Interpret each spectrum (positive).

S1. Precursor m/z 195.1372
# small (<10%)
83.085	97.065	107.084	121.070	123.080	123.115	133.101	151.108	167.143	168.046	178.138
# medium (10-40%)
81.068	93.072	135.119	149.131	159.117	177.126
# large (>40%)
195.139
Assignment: The ion is C12H19O2+. Retention time: 249 s.

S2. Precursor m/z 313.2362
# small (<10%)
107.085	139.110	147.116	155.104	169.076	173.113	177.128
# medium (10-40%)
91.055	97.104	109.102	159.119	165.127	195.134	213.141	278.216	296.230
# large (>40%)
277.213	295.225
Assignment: Ion formula probably C18H33O4+. A better scan would help confirm this. Retention time: 250 s.

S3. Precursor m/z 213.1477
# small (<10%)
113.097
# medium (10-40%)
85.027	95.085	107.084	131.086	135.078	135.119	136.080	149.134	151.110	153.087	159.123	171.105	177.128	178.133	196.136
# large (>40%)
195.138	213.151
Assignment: Neutral losses: H2O to 195.138. Low-mass fragments fit 113.097 C7H13O+. Retention time: 251 s.

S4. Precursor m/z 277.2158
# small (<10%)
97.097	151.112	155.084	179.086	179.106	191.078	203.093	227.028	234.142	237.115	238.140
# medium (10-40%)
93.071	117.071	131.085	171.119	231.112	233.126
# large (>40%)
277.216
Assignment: C18H29O2+; most likely C18H28O2 as [M+H]+. No structure assigned. Retention time: 251 s.

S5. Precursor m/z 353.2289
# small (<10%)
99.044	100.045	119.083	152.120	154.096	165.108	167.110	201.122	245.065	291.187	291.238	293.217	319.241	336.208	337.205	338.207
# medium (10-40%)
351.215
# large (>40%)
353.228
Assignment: Ion formula probably C20H33O5+. A better scan would help confirm this. Retention time: 252 s.

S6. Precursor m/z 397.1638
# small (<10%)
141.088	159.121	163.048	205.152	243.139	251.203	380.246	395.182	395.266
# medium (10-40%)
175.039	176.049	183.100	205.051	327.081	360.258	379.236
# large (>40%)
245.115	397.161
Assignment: Ion formula probably C23H25O6+. Retention time: 255 s.

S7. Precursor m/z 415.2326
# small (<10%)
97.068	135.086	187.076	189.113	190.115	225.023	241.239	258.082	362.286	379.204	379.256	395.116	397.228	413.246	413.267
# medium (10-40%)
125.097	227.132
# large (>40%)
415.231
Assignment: Ion formula probably C21H35O8+. May be an in-source fragment. Retention time: 258 s.

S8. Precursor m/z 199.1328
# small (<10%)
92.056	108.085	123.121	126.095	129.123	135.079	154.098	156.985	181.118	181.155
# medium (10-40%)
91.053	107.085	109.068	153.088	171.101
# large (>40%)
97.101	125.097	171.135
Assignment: The ion is C11H19O3+. A better scan would help confirm this. (p = 0.98). Retention time: 258 s.
Peak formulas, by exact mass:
- 171.101 = C9H15O3+ (C2H4 lost)
- 135.079 = C9H11O+ (C2H8O2 lost)
- 125.097 = C8H13O+ (C3H6O2 lost)
- 107.085 = C8H11+ (C3H8O3 lost)
- 97.101 = C7H13+
- 91.053 = C7H7+

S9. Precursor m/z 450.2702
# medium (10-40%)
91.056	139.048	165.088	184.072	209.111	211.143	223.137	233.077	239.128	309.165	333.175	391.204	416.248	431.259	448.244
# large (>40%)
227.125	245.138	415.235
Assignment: The ion is C21H40NO9+. A better scan would help confirm this. (p = 0.98). Retention time: 258 s.
Peak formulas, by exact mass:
- 415.235 = C21H35O8+ (H2O + NH3 lost)
- 245.138 = C12H21O5+
- 239.128 = C13H19O4+
- 227.125 = C12H19O4+

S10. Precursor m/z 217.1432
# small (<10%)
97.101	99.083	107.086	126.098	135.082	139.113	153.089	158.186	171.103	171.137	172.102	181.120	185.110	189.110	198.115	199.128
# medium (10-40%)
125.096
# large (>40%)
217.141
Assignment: Tentatively azelaic acid monoethyl ester, CCOC(=O)CCCCCCCC(=O)O (C11H20O4, [M+H]+). (p = 0.51). Retention time: 259 s.
Structure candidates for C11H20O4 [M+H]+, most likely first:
- azelaic acid monoethyl ester, CCOC(=O)CCCCCCCC(=O)O: 51%
- Undecanedioic acid, O=C(O)CCCCCCCCCC(=O)O: 3%
- not listed: 46%
Peak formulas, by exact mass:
- 217.141 = precursor
- 189.110 = C9H17O4+ (C2H4 lost)
- 181.120 = C11H17O2+ (2 H2O lost)
- 171.137 = C10H19O2+ (CH2O2 lost)
- 153.089 = C9H13O2+ (C2H8O2 lost)
- 125.096 = C8H13O+ (C3H8O3 lost)
- 107.086 = C8H11+
- 97.101 = C7H13+

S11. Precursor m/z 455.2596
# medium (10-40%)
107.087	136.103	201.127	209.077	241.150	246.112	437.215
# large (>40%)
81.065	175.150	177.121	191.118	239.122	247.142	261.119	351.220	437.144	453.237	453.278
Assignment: The ion is C22H40NaO8+. A better scan would help confirm this. Retention time: 260 s.

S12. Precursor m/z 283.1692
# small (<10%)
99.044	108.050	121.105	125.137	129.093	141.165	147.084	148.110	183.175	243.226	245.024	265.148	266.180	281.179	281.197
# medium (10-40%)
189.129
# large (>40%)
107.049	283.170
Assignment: C19H23O2+; most likely C19H22O2 as [M+H]+. No structure assigned. (p = 0.81). Retention time: 261 s.
Peak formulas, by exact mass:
- 283.170 = precursor
- 107.049 = C7H7O+
- 99.044 = C5H7O2+

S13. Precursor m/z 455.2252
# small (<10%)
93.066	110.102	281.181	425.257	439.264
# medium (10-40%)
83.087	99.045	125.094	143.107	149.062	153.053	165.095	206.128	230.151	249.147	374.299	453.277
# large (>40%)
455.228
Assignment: Ion formula probably C21H36NaO9+. Another ion of the same compound would help confirm this. Retention time: 261 s.

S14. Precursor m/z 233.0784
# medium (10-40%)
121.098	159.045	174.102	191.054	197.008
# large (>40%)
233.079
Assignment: Ion formula probably C11H14NaO4+. A better scan would help confirm this. Retention time: 263 s.

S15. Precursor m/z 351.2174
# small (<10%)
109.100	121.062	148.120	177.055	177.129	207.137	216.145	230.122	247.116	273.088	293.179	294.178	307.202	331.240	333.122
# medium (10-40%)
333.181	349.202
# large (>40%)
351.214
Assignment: Ion formula probably C20H31O5+. A better scan would help confirm this. Retention time: 265 s.

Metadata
Sample origin: Homo sapiens
Acquired on: maXis
Preparation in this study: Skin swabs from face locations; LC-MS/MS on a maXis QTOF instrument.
Time: day 1, 24 hours after first use
Treatment: Colgate facial cleanser
Material: facial skin swab
Project: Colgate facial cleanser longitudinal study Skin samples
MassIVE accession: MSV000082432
